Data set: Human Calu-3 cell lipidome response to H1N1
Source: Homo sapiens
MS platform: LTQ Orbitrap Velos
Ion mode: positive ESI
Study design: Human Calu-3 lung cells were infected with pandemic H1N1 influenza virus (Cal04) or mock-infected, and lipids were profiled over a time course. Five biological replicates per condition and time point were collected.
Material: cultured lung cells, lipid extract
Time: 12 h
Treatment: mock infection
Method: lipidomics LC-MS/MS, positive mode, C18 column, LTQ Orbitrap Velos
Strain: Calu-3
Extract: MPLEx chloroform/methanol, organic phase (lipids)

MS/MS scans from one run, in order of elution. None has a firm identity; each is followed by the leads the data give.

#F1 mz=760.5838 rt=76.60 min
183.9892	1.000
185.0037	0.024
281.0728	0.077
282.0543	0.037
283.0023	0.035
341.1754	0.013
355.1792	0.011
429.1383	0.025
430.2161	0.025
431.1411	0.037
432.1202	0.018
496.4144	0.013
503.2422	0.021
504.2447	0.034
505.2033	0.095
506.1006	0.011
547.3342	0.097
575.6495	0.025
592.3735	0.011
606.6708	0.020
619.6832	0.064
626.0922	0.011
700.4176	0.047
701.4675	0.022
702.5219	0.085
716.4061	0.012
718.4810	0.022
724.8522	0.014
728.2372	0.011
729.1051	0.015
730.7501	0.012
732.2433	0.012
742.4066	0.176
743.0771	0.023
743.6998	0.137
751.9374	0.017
Tentative composition C42H83NO8P+. This scan alone may not settle the call.

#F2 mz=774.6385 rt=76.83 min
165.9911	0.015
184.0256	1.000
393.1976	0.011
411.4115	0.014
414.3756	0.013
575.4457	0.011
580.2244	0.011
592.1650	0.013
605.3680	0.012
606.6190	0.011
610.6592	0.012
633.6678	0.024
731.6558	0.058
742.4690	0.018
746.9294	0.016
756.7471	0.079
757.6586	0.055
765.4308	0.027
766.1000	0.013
Composition C44H89NO7P+; not identified further. This scan alone may not settle the call.

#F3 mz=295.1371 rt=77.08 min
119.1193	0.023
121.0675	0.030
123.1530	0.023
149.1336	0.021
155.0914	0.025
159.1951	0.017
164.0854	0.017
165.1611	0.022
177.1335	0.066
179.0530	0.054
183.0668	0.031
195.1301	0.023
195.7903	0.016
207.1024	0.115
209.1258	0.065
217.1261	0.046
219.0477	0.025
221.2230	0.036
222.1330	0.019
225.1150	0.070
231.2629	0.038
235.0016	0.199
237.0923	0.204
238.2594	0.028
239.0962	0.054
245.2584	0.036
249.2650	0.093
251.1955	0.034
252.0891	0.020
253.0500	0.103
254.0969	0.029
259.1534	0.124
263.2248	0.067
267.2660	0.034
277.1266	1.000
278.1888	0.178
Precursor loses H2O to 277.1266. Ranked ion formulas (unconfirmed): C16H23O3S+ (28% of fragment height). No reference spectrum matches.

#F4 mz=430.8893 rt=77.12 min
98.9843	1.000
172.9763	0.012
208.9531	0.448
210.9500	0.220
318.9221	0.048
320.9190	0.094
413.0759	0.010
Reads as inorganic or metal-containing ion.

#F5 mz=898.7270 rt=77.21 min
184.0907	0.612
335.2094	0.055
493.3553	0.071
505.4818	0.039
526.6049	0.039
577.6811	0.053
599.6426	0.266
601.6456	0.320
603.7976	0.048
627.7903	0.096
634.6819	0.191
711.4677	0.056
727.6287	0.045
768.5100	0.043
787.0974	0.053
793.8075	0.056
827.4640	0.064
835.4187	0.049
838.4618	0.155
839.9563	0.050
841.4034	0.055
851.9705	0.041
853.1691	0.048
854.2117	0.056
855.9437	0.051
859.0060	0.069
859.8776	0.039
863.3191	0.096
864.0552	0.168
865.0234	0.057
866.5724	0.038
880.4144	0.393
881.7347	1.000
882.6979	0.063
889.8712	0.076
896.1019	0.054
Tentative composition C52H101NO8P+. This scan alone may not settle the call.

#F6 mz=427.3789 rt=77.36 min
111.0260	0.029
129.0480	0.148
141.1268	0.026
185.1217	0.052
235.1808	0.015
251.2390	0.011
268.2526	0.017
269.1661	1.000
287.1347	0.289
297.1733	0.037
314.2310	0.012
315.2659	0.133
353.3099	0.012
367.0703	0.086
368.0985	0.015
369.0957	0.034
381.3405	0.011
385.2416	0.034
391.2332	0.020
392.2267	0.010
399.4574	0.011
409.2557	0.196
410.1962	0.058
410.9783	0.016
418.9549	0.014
Composition C26H51O4+; not identified further. This scan alone may not settle the call. Much of the strong signal is not assigned to this ion.

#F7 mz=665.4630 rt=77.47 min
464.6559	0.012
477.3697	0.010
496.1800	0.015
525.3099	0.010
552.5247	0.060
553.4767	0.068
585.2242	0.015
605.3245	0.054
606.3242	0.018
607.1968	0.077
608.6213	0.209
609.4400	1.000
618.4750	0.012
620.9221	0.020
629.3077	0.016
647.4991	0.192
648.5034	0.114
Tentative composition C42H64O4P+. What was isolated is the M+2 isotope of that ion.

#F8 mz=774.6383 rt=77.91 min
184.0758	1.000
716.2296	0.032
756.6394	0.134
Likely the lipid PC O-36:1 (C44H88NO7P, [M+H]+).
